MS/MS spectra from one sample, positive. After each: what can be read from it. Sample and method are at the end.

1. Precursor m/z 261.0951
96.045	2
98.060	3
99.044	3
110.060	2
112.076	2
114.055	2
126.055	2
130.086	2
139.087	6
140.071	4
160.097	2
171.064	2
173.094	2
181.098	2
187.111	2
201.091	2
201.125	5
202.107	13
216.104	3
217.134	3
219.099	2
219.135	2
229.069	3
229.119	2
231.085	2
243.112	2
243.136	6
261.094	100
Best ion formula, uncertain: C9H18NaO7+. A better scan would help confirm this. tR 1.0 min.

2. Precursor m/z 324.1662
84.045	8	C4H6NO+
85.029	6	C4H5O2+
87.044	18	C4H7O2+
88.076	15	C4H10NO+
94.065	6	C6H8N+
95.049	5	C6H7O+
98.060	13	C5H8NO+
99.044	6	C5H7O2+
111.044	7	C6H7O2+
112.076	6	C6H10NO+
113.060	9	C6H9O2+
116.071	8	C5H10NO2+
118.086	5	C5H12NO2+
128.071	5	C6H10NO2+
130.086	44	C6H12NO2+
131.070	7	C6H11O3+
139.039	6	C7H7O3+
142.086	6	C7H12NO2+
144.102	20	C7H14NO2+
146.082	8	C6H12NO3+
160.097	23	C7H14NO3+
172.097	7	C8H14NO3+
204.124	7	C9H18NO4+
274.128	15	C12H20NO6+
288.144	10	C13H22NO6+
292.139	43	C12H22NO7+
306.155	63	C13H24NO7+
324.164	100	C13H26NO8+ precursor
Ion C13H26NO8+, likely [M+H]+ of C13H25NO8; structure open. A better scan would help confirm this. Estimated probability 0.89. tR 0.9 min.

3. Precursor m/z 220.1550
83.049	13	C5H7O+
85.029	10	C4H5O2+
88.076	29	C4H10NO+
98.060	9	C5H8NO+
99.044	24	C5H7O2+
100.076	14	C5H10NO+
102.092	29	C5H12NO+
110.060	11	C6H8NO+
111.044	12	C6H7O2+
114.092	14	C6H12NO+
124.076	8	C7H10NO+
125.060	9	C7H9O2+
126.092	23	C7H12NO+
127.076	12	C7H11O2+
128.071	22
132.102	34	C6H14NO2+
141.055	9
142.086	17	C7H12NO2+
146.118	28	C7H16NO2+
160.098	10	C7H14NO3+
167.071	9
170.081	19
176.083	9
184.097	16
188.128	11	C9H18NO3+
202.107	19
202.143	10
220.155	100	C10H22NO4+ precursor
Ion C10H22NO4+, likely [M+H]+ of C10H21NO4; structure open. Estimated probability 0.86. tR 0.9 min.

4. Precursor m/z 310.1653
84.045	2	C4H6NO+
85.029	2	C4H5O2+
110.061	1	C6H8NO+
116.071	2	C5H10NO2+
139.039	1	C7H7O3+
140.071	1	C7H10NO2+
147.081	1	C10H11O+
150.056	1	C8H8NO2+
162.091	1	C10H12NO+
190.086	1	C11H12NO2+
192.066	1	C10H10NO3+
206.118	1	C12H16NO2+
220.097	2	C12H14NO3+
246.149	1	C15H20NO2+
251.066	2
264.089	1
264.131	1
266.104	1
266.150	1
266.176	1	C15H24NO3+
278.125	2
279.107	2
287.069	1
292.087	3
292.129	2
292.162	2
293.113	4
310.166	100	C16H24NO5+ precursor
Composition C16H24NO5+; not identified further. Another ion of the same compound would help confirm this. Estimated probability 0.91. tR 1.1 min.

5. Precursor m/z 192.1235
84.045	4
84.081	5	C5H10N+
86.060	8	C4H8NO+
88.076	8	C4H10NO+
97.065	4
98.060	24	C5H8NO+
99.044	10	C5H7O2+
100.024	15
100.076	8	C5H10NO+
101.084	3
102.055	7	C4H8NO2+
104.071	6	C4H10NO2+
105.003	7
110.009	6
112.076	15	C6H10NO+
113.060	7	C6H9O2+
114.091	5	C6H12NO+
116.071	5	C5H10NO2+
118.035	6
118.086	80	C5H12NO2+
128.019	100
142.086	9	C7H12NO2+
146.030	21
156.102	5	C8H14NO2+
160.097	27	C7H14NO3+
174.113	27	C8H16NO3+
174.149	4
192.123	57	C8H18NO4+ precursor
Ion C8H18NO4+, likely [M+H]+ of C8H17NO4; structure open. Estimated probability 0.93. tR 0.7 min.

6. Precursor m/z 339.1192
98.060	5	C5H8NO+
110.060	6	C6H8NO+
112.076	4	C6H10NO+
124.076	5	C7H10NO+
154.050	4	C7H8NO3+
159.081	5	C11H11O+
162.091	4	C10H12NO+
189.090	5	C12H13O2+
204.101	5
249.124	4	C13H17N2O3+
275.102	10	C14H15N2O4+
275.139	6
276.087	5	C14H14NO5+
277.120	6
278.102	5	C14H16NO5+
279.099	6	C13H15N2O5+
293.077	4	C13H13N2O6+
293.114	10	C14H17N2O5+
293.149	5
295.130	7
303.096	9
303.134	13
304.081	6	C15H14NO6+
321.068	11
321.109	37	C15H17N2O6+
321.146	10
322.092	7	C15H16NO7+
339.119	100	C15H19N2O7+ precursor
Ion C15H19N2O7+, likely [M+H]+ of C15H18N2O7; structure open. Estimated probability 0.84. tR 1.0 min.

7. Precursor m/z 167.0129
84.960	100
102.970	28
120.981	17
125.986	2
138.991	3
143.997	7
Reads as inorganic or metal-containing ion. Estimated probability 0.80. tR 0.6 min.

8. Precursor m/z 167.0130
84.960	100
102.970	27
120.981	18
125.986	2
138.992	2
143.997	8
Reads as inorganic or metal-containing ion. Estimated probability 0.80. tR 0.5 min.

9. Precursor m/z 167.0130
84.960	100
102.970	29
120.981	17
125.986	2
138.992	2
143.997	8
Reads as inorganic or metal-containing ion. Estimated probability 0.80. tR 1.0 min.

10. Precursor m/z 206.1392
82.065	7	C5H8N+
83.049	13	C5H7O+
84.045	16	C4H6NO+
85.028	5	C4H5O2+
86.060	6	C4H8NO+
88.076	46	C4H10NO+
97.065	5	C6H9O+
99.044	10	C5H7O2+
100.076	10	C5H10NO+
110.060	9	C6H8NO+
111.044	29	C6H7O2+
112.076	9	C6H10NO+
113.060	9	C6H9O2+
114.091	9	C6H12NO+
116.071	4	C5H10NO2+
118.086	25	C5H12NO2+
126.055	17	C6H8NO2+
126.091	28	C7H12NO+
128.071	43	C6H10NO2+
132.102	76	C6H14NO2+
146.081	5	C6H12NO3+
152.071	6
156.102	4	C8H14NO2+
164.921	5
170.081	42
188.092	14
188.128	20	C9H18NO3+
206.139	100	C9H20NO4+ precursor
Ion C9H20NO4+, likely [M+H]+ of C9H19NO4; structure open. Estimated probability 0.77. tR 0.8 min.

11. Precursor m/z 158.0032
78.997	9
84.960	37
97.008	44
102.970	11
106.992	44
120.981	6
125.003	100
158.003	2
Likely calcium adduct ion: CaC6H4N3+. Estimated probability 0.67. tR 0.8 min.

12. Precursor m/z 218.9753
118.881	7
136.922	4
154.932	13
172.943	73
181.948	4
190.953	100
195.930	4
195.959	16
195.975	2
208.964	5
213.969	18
Reads as inorganic or metal-containing ion. Estimated probability 0.80. tR 0.8 min.

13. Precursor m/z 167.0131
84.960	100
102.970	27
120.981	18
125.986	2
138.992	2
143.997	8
Reads as inorganic or metal-containing ion. Estimated probability 0.80. tR 0.8 min.

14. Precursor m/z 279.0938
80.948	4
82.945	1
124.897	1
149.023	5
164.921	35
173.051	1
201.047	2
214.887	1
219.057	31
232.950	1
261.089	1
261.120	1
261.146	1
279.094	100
Composition C18H16OP+; not identified further. tR 0.7 min.

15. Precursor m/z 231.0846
80.948	1
97.076	1
110.060	1
111.044	1	C6H7O2+
125.071	1
126.896	1
185.132	1
199.058	12	C7H12NaO5+
213.037	1
213.055	1
213.125	1
214.123	1
231.084	100	C8H16NaO6+ precursor
Ion C8H16NaO6+, likely [M+Na]+ of C8H16O6; structure open. A better scan would help confirm this. Estimated probability 0.75. tR 0.7 min.

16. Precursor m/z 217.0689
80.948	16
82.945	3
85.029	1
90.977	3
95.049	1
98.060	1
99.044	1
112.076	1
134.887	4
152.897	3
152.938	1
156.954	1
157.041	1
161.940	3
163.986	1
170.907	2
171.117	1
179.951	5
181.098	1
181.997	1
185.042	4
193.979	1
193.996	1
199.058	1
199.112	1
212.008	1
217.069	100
Reads as inorganic or metal-containing ion. Estimated probability 0.80. tR 0.7 min.

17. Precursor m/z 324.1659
80.948	32
82.945	34
84.045	21	C4H6NO+
85.029	28	C4H5O2+
85.871	18
86.014	18
87.044	39	C4H7O2+
88.076	49	C4H10NO+
98.060	36	C5H8NO+
106.956	19
109.065	24	C7H9O+
112.050	31
112.076	23	C6H10NO+
126.895	21
130.087	77	C6H12NO2+
144.102	44	C7H14NO2+
160.097	40	C7H14NO3+
164.921	64
173.181	18
174.113	24	C8H16NO3+
178.108	22	C7H16NO4+
206.967	25
258.928	39
274.129	25	C12H20NO6+
292.140	79	C12H22NO7+
306.154	100	C13H24NO7+
Ion C13H26NO8+, likely [M+H]+ of C13H25NO8; structure open. A better scan would help confirm this. Estimated probability 0.86. tR 0.7 min.

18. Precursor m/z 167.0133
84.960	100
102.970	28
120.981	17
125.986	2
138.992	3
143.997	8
Reads as inorganic or metal-containing ion. Estimated probability 0.80. tR 0.9 min.

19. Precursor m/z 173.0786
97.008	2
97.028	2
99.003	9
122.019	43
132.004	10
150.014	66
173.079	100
Best ion formula, uncertain: C6H14NaO4+. A better scan would help confirm this. Much of the strong signal is not assigned to this ion. tR 1.1 min.

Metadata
Source given for the study: environmental samples
Mass spectrometer: Q Exactive
Study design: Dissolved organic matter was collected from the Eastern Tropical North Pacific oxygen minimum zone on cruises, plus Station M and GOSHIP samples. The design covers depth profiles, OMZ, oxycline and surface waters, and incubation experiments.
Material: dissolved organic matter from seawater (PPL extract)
Extract: solid phase extraction (PPL), methanol
Method: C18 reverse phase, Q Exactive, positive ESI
Study: Lab ETNP 2017 and 2018
Accession: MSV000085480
